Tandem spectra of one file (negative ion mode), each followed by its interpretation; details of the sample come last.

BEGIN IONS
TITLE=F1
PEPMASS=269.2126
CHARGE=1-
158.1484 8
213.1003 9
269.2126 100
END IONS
Best ion formula, uncertain: C16H29O3-. A better scan would help confirm this. Retention 6.3 min. Energy setting: 25.

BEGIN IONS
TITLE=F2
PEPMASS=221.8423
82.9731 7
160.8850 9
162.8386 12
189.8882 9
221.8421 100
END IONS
Likely inorganic or metal-containing ion. Retention 6.3 min. Energy setting: 25.

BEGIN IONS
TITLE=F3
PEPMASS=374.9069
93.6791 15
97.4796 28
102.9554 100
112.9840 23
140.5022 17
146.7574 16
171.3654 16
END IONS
Reads as salt cluster ion (C5H5O10ClNa5-). Retention 6.3 min. Energy setting: 25.

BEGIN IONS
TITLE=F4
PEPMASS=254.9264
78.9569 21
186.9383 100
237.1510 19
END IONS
Likely inorganic or metal-containing ion. A better scan would help confirm this. The spectrum may be mixed. Retention 6.4 min. Energy setting: 25.

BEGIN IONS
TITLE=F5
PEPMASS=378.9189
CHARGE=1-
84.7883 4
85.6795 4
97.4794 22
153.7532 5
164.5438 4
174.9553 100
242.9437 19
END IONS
Likely inorganic or metal-containing ion. Retention 6.4 min. Energy setting: 25.

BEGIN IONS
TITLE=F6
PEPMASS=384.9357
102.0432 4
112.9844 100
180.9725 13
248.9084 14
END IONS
Reads as salt cluster ion (C6O6F9Na2-). Retention 6.4 min. Energy setting: 25.

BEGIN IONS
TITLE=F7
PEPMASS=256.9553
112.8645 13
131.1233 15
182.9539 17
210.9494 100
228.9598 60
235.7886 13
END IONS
Likely inorganic or metal-containing ion. The spectrum may be mixed. Retention 6.4 min. Energy setting: 25.

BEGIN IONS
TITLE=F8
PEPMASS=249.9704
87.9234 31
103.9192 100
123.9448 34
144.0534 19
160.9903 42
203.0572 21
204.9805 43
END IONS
Likely inorganic or metal-containing ion. The spectrum may be mixed. Retention 6.4 min. Energy setting: 25.

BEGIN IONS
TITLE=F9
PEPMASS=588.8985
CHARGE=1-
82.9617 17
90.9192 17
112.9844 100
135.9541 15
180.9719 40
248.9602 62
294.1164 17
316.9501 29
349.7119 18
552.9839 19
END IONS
Likely inorganic or metal-containing ion. Retention 6.4 min. Energy setting: 25.

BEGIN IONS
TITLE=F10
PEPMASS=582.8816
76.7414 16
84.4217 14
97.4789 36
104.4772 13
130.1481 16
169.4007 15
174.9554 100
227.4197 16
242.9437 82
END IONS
Likely inorganic or metal-containing ion. A better scan would help confirm this. Retention 6.4 min. Energy setting: 25.

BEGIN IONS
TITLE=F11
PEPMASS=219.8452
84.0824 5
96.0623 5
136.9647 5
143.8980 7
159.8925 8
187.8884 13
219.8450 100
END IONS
Likely inorganic or metal-containing ion. Retention 6.4 min. Energy setting: 25.

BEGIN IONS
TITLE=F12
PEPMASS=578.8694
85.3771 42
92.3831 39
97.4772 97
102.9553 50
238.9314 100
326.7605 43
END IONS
Reads as salt cluster ion (C8H8O16ClNa8-). A better scan would help confirm this. Retention 6.4 min. Energy setting: 25.

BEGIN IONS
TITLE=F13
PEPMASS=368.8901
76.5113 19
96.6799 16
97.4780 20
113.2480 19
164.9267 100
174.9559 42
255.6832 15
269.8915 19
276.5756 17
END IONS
Likely inorganic or metal-containing ion. A better scan would help confirm this. Retention 6.4 min. Energy setting: 25.

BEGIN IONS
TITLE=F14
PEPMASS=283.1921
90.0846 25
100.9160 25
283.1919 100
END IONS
Best ion formula, uncertain: C16H27O4-. A better scan would help confirm this. The spectrum may be mixed. Retention 6.4 min. Energy setting: 25.

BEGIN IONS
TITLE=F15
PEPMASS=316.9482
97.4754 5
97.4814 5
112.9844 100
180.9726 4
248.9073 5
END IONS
Likely inorganic or metal-containing ion. Retention 6.4 min. Energy setting: 25.

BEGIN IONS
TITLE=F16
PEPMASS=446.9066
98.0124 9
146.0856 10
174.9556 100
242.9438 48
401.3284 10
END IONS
Likely inorganic or metal-containing ion. Retention 6.5 min. Energy setting: 25.

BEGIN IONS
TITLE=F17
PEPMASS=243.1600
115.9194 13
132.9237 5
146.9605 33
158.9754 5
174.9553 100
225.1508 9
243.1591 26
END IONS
Best ion formula, uncertain: C13H23O4-. Some main peaks are unassigned, so the spectrum may be mixed. The spectrum may be mixed. Retention 6.5 min. Energy setting: 25.

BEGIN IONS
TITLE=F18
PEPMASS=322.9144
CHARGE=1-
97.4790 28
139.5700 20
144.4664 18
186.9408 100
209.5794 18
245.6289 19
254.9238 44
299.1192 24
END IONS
Reads as salt cluster ion (C2H6O7F3Na2K2-). A better scan would help confirm this. Retention 6.5 min. Energy setting: 25.

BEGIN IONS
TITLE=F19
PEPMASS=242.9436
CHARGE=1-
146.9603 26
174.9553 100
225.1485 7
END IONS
Likely inorganic or metal-containing ion. A better scan would help confirm this. Retention 6.5 min. Energy setting: 25.

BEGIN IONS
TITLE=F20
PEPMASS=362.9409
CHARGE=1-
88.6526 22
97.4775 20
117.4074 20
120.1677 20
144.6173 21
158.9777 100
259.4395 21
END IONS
Likely inorganic or metal-containing ion. A better scan would help confirm this. Retention 6.5 min. Energy setting: 25.

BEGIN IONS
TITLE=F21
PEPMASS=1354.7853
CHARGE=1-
83.0120 6
87.0073 44
100.0385 5
101.0226 9
113.0230 9
126.0544 5
142.0504 6 C6H8NO3-
143.0338 8
170.0457 5 C7H8NO4-
290.0882 100 C11H16NO8-
536.5059 6
860.6060 4 C41H86N3O15-
1063.6803 10 C55H99O19-
1354.7877 37 precursor
END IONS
[M-H]- of C65H117N3O26; a weak lead is CCCCCCCCCCCCCC=CC(O)C(COC1OC(CO)C(OC2OC(CO)C(OC3OC(COC4(C(=O)O)CC(O)C(NC(C)=O)C(C(O)C(O)CO)O4)C(O)C(O)C3NC(C)=O)C(O)C2O)C(O)C1O)NC(=O)CCCCCCCCCCCCCCC or something close to it. Retention 6.5 min. Energy setting: 25.
Structure candidates for C65H117N3O26 [M-H]-, most likely first: 0.30 GM2 d18:1/16:0, CCCCCCCCCCCCCC=CC(O)C(COC1OC(CO)C(OC2OC(CO)C(OC3OC(CO)C(O)C(O)C3NC(C)=O)C(OC3(C(=O)O)CC(O)C(NC(C)=O)C(C(O)C(O)CO)O3)C2O)C(O)C1O)NC(=O)CCCCCCCCCCCCCCC; 0.23 GM2 d20:1/14:0, CCCCCCCCCCCCCCCC=CC(O)C(COC1OC(CO)C(OC2OC(CO)C(OC3OC(CO)C(O)C(O)C3NC(C)=O)C(OC3(C(=O)O)CC(O)C(NC(C)=O)C(C(O)C(O)CO)O3)C2O)C(O)C1O)NC(=O)CCCCCCCCCCCCC; 0.03 CCCCCCCCCCCCCC=CC(O)C(COC1OC(CO)C(OC2OC(CO)C(OC3OC(COC4(C(=O)O)CC(O)C(NC(C)=O)C(C(O)C(O)CO)O4)C(O)C(O)C3NC(C)=O)C(O)C2O)C(O)C1O)NC(=O)CCCCCCCCCCCCCCC; 0.44 not listed

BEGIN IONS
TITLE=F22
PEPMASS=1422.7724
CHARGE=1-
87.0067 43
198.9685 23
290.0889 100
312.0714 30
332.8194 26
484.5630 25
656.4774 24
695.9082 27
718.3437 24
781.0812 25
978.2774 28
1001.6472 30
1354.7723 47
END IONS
The ion is C66H117N3NaO28-. Another ion of the same compound would help confirm this. Retention 6.5 min. Energy setting: 25.

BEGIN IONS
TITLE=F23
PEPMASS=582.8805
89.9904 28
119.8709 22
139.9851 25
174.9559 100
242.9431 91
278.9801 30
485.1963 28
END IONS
Likely inorganic or metal-containing ion. Retention 6.6 min. Energy setting: 25.

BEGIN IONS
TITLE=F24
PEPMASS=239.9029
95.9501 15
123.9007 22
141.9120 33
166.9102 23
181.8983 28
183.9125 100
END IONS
Likely inorganic or metal-containing ion. Retention 6.6 min. Energy setting: 25.

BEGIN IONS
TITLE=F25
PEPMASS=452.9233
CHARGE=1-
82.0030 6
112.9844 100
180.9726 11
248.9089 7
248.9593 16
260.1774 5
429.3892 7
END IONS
Likely inorganic or metal-containing ion. Retention 6.6 min. Energy setting: 25.

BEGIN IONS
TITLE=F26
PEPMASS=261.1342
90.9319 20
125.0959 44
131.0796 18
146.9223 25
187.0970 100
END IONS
Best ion formula, uncertain: C12H21O6-. Retention 6.6 min. Energy setting: 25.

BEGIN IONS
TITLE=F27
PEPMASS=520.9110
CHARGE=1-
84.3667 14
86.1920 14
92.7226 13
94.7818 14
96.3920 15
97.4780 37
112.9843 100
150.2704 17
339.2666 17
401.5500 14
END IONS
Likely inorganic or metal-containing ion. A better scan would help confirm this. Retention 6.6 min. Energy setting: 25.

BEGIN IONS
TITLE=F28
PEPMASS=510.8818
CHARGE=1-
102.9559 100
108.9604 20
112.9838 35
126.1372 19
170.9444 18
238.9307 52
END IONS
Likely inorganic or metal-containing ion. Retention 6.6 min. Energy setting: 25.

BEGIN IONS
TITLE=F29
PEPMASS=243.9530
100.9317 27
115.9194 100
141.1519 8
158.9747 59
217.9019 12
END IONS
Likely inorganic or metal-containing ion. Retention 6.6 min. Energy setting: 25.

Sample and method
Organism or sample type: Homo sapiens
Acquired on: Thermo Q Exactive Orbitrap
This injection: blank or medium control
Sample metadata: medium: DMEM with 10% fetal bovine serum; genotype: control shRNA (shNC); extract: methanol-chloroform lipid extraction; method: negative ion mode; material: renal cancer cells; strain: RCC4
Study: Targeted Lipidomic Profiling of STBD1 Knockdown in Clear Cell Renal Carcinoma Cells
